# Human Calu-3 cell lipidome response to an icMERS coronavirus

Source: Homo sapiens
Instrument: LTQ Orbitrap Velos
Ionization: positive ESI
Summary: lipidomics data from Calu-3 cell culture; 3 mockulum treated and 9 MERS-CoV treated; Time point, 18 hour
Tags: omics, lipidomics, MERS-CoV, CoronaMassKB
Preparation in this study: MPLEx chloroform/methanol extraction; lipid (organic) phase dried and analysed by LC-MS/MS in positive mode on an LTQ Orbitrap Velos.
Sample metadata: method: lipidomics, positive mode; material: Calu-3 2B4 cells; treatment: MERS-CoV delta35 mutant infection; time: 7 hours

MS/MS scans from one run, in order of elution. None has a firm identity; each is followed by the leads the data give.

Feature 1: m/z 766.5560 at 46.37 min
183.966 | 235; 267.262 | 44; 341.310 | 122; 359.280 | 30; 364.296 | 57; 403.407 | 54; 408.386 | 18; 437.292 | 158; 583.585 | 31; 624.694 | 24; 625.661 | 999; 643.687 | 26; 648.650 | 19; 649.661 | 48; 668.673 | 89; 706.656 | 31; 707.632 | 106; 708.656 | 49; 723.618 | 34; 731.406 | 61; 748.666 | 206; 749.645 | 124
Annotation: Ion formula probably C40H81NO10P+. Much of the strong signal is not assigned to this ion.

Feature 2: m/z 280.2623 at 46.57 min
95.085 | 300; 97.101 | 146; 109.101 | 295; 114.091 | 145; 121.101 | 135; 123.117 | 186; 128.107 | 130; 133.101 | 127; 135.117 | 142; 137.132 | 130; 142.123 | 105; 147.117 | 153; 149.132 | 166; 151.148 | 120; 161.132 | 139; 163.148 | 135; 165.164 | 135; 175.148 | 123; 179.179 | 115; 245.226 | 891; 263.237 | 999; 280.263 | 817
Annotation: C18H34NO+; most likely C18H33NO as [M+H]+. No structure assigned. Class: Fatty Acyls. Estimated probability 0.88.
Fragment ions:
- m/z 95.085 C7H11+
- m/z 97.101 C7H13+
- m/z 109.101 C8H13+
- m/z 114.091 C6H12NO+
- m/z 121.101 C9H13+
- m/z 123.117 C9H15+
- m/z 128.107 C7H14NO+
- m/z 133.101 C10H13+
- m/z 135.117 C10H15+
- m/z 137.132 C10H17+
- m/z 142.123 C8H16NO+
- m/z 147.117 C11H15+
- m/z 149.132 C11H17+
- m/z 151.148 C11H19+
- m/z 163.148 C12H19+
- m/z 165.164 C12H21+
- m/z 179.179 C13H23+
- m/z 245.226 C18H29+ loss of H2O + NH3
- m/z 263.237 C18H31O+ loss of NH3
- m/z 280.263 C18H34NO+ (precursor)

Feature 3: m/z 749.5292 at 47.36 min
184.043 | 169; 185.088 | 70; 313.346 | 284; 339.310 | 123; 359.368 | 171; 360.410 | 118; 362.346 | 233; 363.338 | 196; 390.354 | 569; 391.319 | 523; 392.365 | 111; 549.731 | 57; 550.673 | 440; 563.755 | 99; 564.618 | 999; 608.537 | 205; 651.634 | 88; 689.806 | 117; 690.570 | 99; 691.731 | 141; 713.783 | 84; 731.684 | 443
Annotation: Ion formula probably C40H78O10P+. This scan alone may not settle the call. Much of the strong signal is not assigned to this ion.

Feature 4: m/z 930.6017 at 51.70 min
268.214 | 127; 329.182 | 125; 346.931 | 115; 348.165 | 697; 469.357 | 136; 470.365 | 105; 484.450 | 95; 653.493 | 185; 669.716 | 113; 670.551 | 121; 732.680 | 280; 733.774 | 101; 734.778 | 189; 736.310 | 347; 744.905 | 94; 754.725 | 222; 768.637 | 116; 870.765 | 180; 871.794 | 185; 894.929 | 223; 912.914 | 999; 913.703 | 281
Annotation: Ion formula probably C49H89NO13P+. Much of the strong signal is not assigned to this ion.

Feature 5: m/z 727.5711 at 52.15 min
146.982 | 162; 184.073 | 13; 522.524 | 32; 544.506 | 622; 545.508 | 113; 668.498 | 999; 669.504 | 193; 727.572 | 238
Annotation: C39H81N2NaO6P+; most likely C39H81N2O6P as [M+Na]+. No structure assigned. Estimated probability 0.87.
Fragment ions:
- m/z 146.982 C2H5NaO4P+
- m/z 668.498 C36H72NNaO6P+ loss of C3H9N
- m/z 727.572 C39H81N2NaO6P+ (precursor)

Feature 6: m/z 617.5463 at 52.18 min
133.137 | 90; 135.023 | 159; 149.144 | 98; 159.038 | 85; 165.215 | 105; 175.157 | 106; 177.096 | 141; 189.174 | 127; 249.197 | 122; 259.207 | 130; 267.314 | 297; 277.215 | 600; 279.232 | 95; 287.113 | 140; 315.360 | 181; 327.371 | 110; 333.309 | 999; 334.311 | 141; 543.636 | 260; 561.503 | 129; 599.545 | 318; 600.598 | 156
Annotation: Ion formula probably C40H73O4+.

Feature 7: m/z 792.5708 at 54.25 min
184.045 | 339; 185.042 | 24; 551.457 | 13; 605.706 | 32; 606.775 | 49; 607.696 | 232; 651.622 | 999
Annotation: Ion formula probably C42H83NO10P+.

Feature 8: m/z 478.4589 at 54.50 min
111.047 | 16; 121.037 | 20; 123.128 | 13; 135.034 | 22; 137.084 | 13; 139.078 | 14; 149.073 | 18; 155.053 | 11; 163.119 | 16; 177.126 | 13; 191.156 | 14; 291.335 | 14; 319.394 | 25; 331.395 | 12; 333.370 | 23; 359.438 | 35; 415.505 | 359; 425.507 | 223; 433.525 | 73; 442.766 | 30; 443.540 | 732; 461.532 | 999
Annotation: Composition C31H60NO2+; not identified further. This scan alone may not settle the call. Much of the strong signal is not assigned to this ion.

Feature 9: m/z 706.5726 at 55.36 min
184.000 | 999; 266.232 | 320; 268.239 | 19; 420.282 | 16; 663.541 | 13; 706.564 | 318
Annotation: A weak lead: PC O-31:0, C39H80NO7P, [M+H]+. This scan alone may not settle the call. Estimated probability 0.66.
Fragment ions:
- m/z 184.000 C3H7NO6P+

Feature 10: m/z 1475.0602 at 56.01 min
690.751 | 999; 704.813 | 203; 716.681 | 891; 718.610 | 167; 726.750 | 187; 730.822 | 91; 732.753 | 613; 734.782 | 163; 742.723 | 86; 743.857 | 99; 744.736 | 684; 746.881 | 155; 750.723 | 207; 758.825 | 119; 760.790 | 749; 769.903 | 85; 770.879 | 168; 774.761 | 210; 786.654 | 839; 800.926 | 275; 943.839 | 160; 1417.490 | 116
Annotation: Ion formula probably C81H154NO17P2+. Much of the strong signal is not assigned to this ion.

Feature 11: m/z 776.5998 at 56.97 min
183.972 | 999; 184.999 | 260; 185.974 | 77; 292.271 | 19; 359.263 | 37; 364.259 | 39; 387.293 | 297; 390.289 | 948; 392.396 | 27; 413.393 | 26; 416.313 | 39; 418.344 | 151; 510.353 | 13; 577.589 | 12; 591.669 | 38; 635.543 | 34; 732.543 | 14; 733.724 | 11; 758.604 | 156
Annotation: Ion formula probably C46H82NO8+. This scan alone may not settle the call. Much of the strong signal is not assigned to this ion.

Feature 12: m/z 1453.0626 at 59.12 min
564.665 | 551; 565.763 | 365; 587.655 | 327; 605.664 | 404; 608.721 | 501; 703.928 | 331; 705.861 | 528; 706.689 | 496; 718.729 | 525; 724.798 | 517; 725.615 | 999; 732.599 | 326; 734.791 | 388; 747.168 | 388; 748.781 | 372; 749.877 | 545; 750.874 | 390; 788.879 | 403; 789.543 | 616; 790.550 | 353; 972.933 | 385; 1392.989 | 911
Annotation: Ion formula probably C79H154NO17P2+. The selected precursor is its M+2 isotope peak.

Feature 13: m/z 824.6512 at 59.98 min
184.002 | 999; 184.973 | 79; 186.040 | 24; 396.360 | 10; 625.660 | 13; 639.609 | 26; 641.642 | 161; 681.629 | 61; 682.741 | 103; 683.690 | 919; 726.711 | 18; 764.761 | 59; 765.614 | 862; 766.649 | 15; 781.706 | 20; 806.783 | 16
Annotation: Probably PC O-40:4, C48H90NO7P, as [M+H]+. This scan alone may not settle the call. Estimated probability 0.84.
Fragment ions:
- m/z 641.642 C41H85O4+
- m/z 681.629 C43H86O3P+
- m/z 765.614 C46H86O6P+ loss of C2H5NO

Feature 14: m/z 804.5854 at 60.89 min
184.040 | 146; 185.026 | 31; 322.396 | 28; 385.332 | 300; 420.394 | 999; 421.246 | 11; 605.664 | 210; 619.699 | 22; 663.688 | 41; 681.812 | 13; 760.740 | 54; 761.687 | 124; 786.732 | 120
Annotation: Composition C47H83NO7P+; not identified further. This scan alone may not settle the call.

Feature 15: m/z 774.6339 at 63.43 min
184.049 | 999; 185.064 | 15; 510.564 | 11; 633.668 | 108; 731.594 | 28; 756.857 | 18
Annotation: Ion formula probably C44H89NO7P+. Estimated probability 0.59.
